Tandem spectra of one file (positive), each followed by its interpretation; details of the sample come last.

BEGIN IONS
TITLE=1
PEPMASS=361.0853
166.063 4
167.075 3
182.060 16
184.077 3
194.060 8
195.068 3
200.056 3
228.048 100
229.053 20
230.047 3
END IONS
C17H17N2O5S+; most likely C17H16N2O5S as [M+H]+. No structure assigned. Likely class: Carboxylic acids and derivatives. Elutes at 4.6 min.
Fragment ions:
- 228.048 = C13H10NOS+
- 194.060 = C13H8NO+
- 182.060 = C12H8NO+

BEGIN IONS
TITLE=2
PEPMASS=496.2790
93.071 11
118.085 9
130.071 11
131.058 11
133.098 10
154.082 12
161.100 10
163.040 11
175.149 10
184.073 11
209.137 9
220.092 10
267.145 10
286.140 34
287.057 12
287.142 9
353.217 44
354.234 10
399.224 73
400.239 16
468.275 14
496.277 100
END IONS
Low-mass fragments fit 118.085 C5H12NO2+, 93.071 C7H9+. Formula: undetermined. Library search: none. Elutes at 5.3 min.

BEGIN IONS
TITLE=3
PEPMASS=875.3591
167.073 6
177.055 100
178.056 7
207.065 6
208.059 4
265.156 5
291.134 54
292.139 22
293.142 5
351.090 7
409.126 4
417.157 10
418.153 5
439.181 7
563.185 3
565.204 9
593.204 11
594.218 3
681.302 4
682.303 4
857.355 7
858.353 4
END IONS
Best ion formula, uncertain: C46H55N2O15+. Elutes at 4.9 min.
Fragment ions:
- 593.204 = C35H31NO8+•
- 418.153 = C14H28NO13+
- 291.134 = C15H19N2O4+
- 208.059 = C10H10NO4+
- 207.065 = C11H11O4+
- 177.055 = C10H9O3+

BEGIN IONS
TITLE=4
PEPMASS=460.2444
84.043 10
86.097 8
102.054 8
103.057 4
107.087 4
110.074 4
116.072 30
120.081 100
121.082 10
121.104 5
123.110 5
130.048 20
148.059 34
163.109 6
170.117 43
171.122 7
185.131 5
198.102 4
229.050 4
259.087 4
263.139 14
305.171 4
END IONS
Low-mass fragments fit 120.081 C8H10N+, 102.054 C4H8NO2+, 86.097 C5H12N+. Often a marker: 120.081 (phenylalanine immonium); isomers are possible. Formula: undetermined. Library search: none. Elutes at 4.5 min.

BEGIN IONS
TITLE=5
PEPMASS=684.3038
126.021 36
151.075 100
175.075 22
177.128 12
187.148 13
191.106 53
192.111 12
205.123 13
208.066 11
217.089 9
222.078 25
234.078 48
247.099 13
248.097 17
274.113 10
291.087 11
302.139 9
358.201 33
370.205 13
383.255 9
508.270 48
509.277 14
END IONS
Best ion formula, uncertain: C33H50NO12S+. Elutes at 5.1 min.
Ranked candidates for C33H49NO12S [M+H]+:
- 0.14 CC(=CCCC1(C)CCc2cc(OC3OC(C(=O)O)C(O)C(O)C3O)c(C)c(C)c2O1)CCC=C(C)CCC(=O)NCCS(=O)(=O)O (in silico)
- 0.86 not listed
Fragment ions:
- 509.277 = C24H45O9S+
- 383.255 = C25H35O3+
- 358.201 = C21H28NO4+
- 302.139 = C17H20NO4+
- 291.087 = C15H15O6+
- 274.113 = C8H20NO9+
- 247.099 = C11H19O4S+
- 234.078 = C9H16NO4S+
- 222.078 = C8H16NO4S+
- 217.089 = C10H17O3S+
- 205.123 = C13H17O2+
- 191.106 = C12H15O2+
- 187.148 = C14H19+
- 175.075 = C11H11O2+
- 151.075 = C9H11O2+
- 126.021 = C2H8NO3S+

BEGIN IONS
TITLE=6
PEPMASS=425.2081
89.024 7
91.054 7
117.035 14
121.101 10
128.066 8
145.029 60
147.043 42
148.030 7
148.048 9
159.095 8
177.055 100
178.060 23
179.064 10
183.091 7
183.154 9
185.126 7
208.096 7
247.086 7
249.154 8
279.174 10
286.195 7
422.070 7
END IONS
C24H29N2O5+; most likely C24H28N2O5 as [M+H]+. No structure assigned. A better scan would help confirm this. Elutes at 4.5 min.
Fragment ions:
- 279.174 = C20H23O+
- 247.086 = C16H11N2O+
- 208.096 = C11H14NO3+
- 183.091 = C12H11N2+
- 177.055 = C10H9O3+
- 147.043 = C9H7O2+
- 145.029 = C9H5O2+
- 121.101 = C9H13+
- 91.054 = C7H7+
- 89.024 = C3H5O3+

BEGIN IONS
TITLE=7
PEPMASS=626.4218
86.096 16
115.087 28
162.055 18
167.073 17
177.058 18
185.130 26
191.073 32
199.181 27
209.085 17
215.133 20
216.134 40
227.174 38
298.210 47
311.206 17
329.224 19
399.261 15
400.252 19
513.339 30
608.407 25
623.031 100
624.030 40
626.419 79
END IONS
Low-mass fragments fit 86.096 C5H12N+. Often a marker: 86.096 (leucine or isoleucine immonium); isomers are possible. Formula: undetermined. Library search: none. Elutes at 4.5 min.

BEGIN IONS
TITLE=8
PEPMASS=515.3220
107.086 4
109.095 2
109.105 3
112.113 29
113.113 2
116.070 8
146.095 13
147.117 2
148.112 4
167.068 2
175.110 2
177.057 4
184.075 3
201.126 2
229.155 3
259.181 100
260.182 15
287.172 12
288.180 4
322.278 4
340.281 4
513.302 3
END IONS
C28H43N4O5+; most likely C28H42N4O5 as [M+H]+. No structure assigned. Likely class: Carboxylic acids and derivatives. Elutes at 5.1 min.
Fragment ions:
- 288.180 = C14H26NO5+
- 287.172 = C12H23N4O4+
- 259.181 = C16H23N2O+
- 146.095 = C10H12N+
- 116.070 = C5H10NO2+

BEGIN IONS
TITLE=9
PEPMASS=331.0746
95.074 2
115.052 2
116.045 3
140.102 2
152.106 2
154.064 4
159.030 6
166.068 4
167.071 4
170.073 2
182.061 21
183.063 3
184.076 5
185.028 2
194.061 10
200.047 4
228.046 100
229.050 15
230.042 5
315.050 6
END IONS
Best ion formula, uncertain: C16H15N2O4S+. Elutes at 5.0 min.
Fragment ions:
- 228.046 = C13H10NOS+
- 184.076 = C12H10NO+
- 167.071 = C9H11O3+

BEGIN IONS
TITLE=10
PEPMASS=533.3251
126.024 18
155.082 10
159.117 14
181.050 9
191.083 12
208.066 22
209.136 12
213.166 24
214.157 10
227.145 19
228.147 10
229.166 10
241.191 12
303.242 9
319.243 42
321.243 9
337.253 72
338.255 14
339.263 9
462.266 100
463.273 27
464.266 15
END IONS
[M+NH4]+ of C26H45NO7S; probably Taurocholic acid, CC(CCC(=O)NCCS(=O)(=O)O)C1CCC2C3C(O)CC4CC(O)CCC4(C)C3CC(O)C12C or a near isomer. Likely class: Steroids and steroid derivatives. Elutes at 4.6 min.
Ranked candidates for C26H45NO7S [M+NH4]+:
- 0.07 CC(CCC(=O)NCCS(=O)(=O)O)C1CCC2C3(O)CCC4CC(O)CCC4(C)C3CC(O)C12C
- 0.04 Taurocholic acid, CC(CCC(=O)NCCS(=O)(=O)O)C1CCC2C3C(O)CC4CC(O)CCC4(C)C3CC(O)C12C
- 0.89 not listed
Fragment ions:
- 464.266 = C22H42NO7S+ (loss of C4H7N)
- 463.273 = C23H43O7S+ (loss of C3H6N2)
- 462.266 = C26H40NO4S+ (loss of H9NO3)
- 339.263 = C19H35N2O3+
- 337.253 = C24H33O+
- 321.243 = C20H33O3+
- 319.243 = C21H35S+
- 303.242 = C19H31N2O+
- 241.191 = C13H25N2O2+
- 213.166 = C13H25S+
- 209.136 = C13H21S+
- 208.066 = C10H12N2OS+•
- 181.050 = C9H9O4+
- 159.117 = C12H15+
- 126.024 = C5H6N2S+•

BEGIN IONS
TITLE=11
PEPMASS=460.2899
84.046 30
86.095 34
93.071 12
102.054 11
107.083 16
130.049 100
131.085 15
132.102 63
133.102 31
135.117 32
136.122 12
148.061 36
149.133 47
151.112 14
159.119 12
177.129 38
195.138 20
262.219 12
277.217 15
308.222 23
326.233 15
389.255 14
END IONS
Best ion formula, uncertain: C23H42NO8+. A better scan would help confirm this. Elutes at 4.6 min.
Fragment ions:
- 389.255 = C23H35NO4+•
- 326.233 = C18H32NO4+
- 308.222 = C18H30NO3+
- 195.138 = C12H19O2+
- 151.112 = C10H15O+
- 149.133 = C11H17+
- 135.117 = C10H15+
- 132.102 = C6H14NO2+
- 131.085 = C10H11+
- 130.049 = C5H8NO3+
- 102.054 = C4H8NO2+
- 93.071 = C7H9+
- 86.095 = C5H12N+

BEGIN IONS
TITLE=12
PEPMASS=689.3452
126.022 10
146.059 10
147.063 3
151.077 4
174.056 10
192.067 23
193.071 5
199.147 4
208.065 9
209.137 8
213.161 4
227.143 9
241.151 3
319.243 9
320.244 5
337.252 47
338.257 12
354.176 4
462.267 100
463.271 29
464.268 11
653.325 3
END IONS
Best ion formula, uncertain: C36H53N2O9S+. Elutes at 5.3 min.
Ranked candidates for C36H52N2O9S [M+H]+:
- 0.16 CC(CCC(=O)NCCS(=O)(=O)O)C1CCC2C3C(O)CC4CC(OC(=O)CC5C(=O)Nc6ccccc65)CCC4(C)C3CC(O)C12C (in silico)
- 0.84 not listed
Fragment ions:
- 464.268 = C22H42NO7S+
- 320.244 = C16H34NO5+
- 319.243 = C24H31+
- 227.143 = C16H19O+
- 199.147 = C15H19+
- 146.059 = C9H8NO+
- 126.022 = C2H8NO3S+

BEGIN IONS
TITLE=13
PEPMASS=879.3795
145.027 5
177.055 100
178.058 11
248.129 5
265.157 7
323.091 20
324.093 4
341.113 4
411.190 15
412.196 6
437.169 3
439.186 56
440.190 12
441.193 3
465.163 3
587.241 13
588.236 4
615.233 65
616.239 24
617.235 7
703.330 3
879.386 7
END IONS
C48H55N4O12+; most likely C48H54N4O12 as [M+H]+. No structure assigned. Elutes at 4.6 min.
Fragment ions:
- 879.386 = C48H55N4O12+ (precursor)
- 615.233 = C34H35N2O9+
- 439.186 = C24H27N2O6+
- 411.190 = C23H27N2O5+
- 341.113 = C18H17N2O5+
- 177.055 = C10H9O3+
- 145.027 = C9H5O2+

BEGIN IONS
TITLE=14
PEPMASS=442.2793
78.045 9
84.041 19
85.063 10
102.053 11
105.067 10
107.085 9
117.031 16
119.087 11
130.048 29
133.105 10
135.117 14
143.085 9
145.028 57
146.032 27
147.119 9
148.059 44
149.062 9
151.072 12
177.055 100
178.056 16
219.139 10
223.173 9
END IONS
Best ion formula, uncertain: C23H40NO7+. Elutes at 5.1 min.

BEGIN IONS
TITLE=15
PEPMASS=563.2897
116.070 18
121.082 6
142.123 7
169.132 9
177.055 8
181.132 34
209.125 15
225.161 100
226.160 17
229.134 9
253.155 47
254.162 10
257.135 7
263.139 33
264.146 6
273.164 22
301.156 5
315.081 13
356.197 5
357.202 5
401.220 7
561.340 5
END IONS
Best ion formula, uncertain: C28H43N4O6S+. Elutes at 4.9 min.
Fragment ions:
- 357.202 = C17H29N2O6+
- 356.197 = C20H26N3O3+
- 301.156 = C14H25N2O3S+
- 273.164 = C21H21+
- 263.139 = C14H19N2O3+
- 257.135 = C17H21S+
- 253.155 = C13H21N2O3+
- 229.134 = C14H17N2O+
- 181.132 = C10H17N2O+
- 177.055 = C10H9O3+
- 142.123 = C8H16NO+
- 116.070 = C5H10NO2+

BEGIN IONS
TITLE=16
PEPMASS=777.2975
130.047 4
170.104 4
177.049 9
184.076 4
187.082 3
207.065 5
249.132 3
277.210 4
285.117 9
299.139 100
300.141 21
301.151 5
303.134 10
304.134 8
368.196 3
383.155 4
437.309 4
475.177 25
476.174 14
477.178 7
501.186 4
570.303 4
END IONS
Best ion formula, uncertain: C39H45N4O13+. A better scan would help confirm this. Elutes at 4.9 min.
Fragment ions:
- 476.174 = C20H30NO12+
- 475.177 = C29H23N4O3+
- 303.134 = C16H19N2O4+
- 301.151 = C12H21N4O5+
- 299.139 = C17H19N2O3+
- 285.117 = C10H21O9+
- 207.065 = C11H11O4+
- 184.076 = C12H10NO+
- 177.049 = C5H9N2O5+

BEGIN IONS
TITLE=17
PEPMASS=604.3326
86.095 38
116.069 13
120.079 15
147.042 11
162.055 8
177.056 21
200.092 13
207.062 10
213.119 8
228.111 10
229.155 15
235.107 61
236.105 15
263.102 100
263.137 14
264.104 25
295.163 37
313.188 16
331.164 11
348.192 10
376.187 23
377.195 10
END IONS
C30H46N5O8+; most likely C30H45N5O8 as [M+H]+. No structure assigned. Elutes at 4.2 min.
Fragment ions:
- 377.195 = C21H29O6+
- 348.192 = C18H26N3O4+
- 331.164 = C18H23N2O4+
- 263.102 = C13H15N2O4+
- 235.107 = C12H15N2O3+
- 229.155 = C11H21N2O3+
- 213.119 = C5H17N4O5+
- 162.055 = C9H8NO2+
- 147.042 = C7H5N3O+•
- 116.069 = C5H10NO2+

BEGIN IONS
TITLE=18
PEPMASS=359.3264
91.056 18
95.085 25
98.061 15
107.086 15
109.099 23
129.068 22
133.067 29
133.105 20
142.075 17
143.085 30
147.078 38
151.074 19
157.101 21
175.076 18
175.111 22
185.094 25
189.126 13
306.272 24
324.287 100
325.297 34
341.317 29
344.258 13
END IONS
Best ion formula, uncertain: C20H43N2O3+. This spectrum alone may not be enough to confirm it. Elutes at 5.4 min.

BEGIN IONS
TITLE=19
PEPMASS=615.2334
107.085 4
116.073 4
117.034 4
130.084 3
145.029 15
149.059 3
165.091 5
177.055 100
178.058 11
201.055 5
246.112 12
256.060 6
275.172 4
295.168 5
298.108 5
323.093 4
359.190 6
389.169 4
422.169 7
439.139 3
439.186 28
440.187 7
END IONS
Best ion formula, uncertain: C34H35N2O9+. Elutes at 4.9 min.
Fragment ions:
- 439.186 = C24H27N2O6+
- 298.108 = C17H16NO4+
- 295.168 = C20H23O2+
- 256.060 = C14H10NO4+
- 246.112 = C14H16NO3+
- 201.055 = C12H9O3+
- 177.055 = C10H9O3+
- 165.091 = C10H13O2+
- 145.029 = C9H5O2+

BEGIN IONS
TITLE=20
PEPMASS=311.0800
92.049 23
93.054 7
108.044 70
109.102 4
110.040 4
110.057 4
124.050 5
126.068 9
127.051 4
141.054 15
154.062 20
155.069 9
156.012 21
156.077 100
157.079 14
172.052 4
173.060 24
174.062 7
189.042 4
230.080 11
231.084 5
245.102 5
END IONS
[M+H]+ of C12H14N4O4S, probably Sulfadimethoxine, COc1cc(NS(=O)(=O)c2ccc(N)cc2)nc(OC)n1. Likely class: Benzene and substituted derivatives. Elutes at 4.3 min.
Ranked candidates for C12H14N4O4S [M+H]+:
- 0.75 Sulfadimethoxine, COc1cc(NS(=O)(=O)c2ccc(N)cc2)nc(OC)n1
- 0.09 sulphamoprine, COc1cc(OC)nc(NS(=O)(=O)c2ccc(N)cc2)n1
- 0.05 Sulfadoxine, COc1ncnc(NS(=O)(=O)c2ccc(N)cc2)c1OC
- 0.11 not listed
Fragment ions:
- 245.102 = C12H13N4O2+ (loss of H2O2S)
- 230.080 = C11H10N4O2+•
- 156.077 = C6H10N3O2+ from *Nc1cc(OC)nc(OC)n1
- 156.012 = C6H6NO2S+ from *S(=O)(=O)c1ccc(N)cc1
- 154.062 = C8H10O3+•
- 141.054 = C7H9O3+
- 124.050 = C5H6N3O+
- 108.044 = C6H6NO+
- 92.049 = C6H6N+ from *c1ccc(N)cc1

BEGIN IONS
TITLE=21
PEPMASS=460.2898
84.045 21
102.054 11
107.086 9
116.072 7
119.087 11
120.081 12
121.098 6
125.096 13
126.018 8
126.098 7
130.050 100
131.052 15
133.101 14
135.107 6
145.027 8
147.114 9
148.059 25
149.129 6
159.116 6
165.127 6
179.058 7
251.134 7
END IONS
Best ion formula, uncertain: C23H42NO8+. Elutes at 4.5 min.
Fragment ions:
- 165.127 = C11H17O+
- 159.116 = C12H15+
- 148.059 = C5H10NO4+
- 133.101 = C10H13+
- 130.050 = C5H8NO3+
- 126.018 = C5H4NO3+
- 125.096 = C8H13O+
- 120.081 = C8H10N+
- 107.086 = C8H11+
- 102.054 = C4H8NO2+

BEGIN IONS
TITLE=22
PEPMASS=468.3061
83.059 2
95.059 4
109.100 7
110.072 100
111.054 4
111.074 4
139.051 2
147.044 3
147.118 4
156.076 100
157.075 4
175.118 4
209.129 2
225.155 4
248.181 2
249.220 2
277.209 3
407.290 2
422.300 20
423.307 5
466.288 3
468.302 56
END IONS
Mass differences fit CH2O2 to 422.300. Low-mass fragments fit 156.076 C6H10N3O2+, 109.100 C8H13+. Formula: undetermined. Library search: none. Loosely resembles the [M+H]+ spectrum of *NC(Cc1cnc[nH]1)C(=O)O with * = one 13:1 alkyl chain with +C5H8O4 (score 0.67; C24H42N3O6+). Elutes at 4.5 min.

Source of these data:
Organism: Mus musculus
MS platform: maXis
Material: feces
Background: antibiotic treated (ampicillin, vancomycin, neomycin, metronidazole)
Treatment: gavage of Glycocholic acid
Method: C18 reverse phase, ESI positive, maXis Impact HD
Extract: methanol-water (7:3)
Health: healthy
Dataset: Antibiotic Mice All Tissue
Keywords: Antibiotics, Bile Acids, Mice tissue
